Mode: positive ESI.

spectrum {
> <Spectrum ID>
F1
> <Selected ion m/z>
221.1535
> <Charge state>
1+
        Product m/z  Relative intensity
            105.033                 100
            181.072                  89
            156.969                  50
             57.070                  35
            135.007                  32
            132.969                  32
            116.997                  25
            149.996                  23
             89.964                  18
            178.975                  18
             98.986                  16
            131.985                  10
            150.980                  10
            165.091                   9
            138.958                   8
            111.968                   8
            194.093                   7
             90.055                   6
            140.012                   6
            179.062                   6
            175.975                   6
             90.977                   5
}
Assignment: The ion is C14H21O2+. This scan alone may not settle the call. Much of the strong signal is not assigned to this ion. It comes off at 6.0 min.

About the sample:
Mass spectrometer: Q Exactive
Run type: blank
Method: C18 RP-UHPLC positive mode, Q Exactive
Title: SEED Grants - - Urine
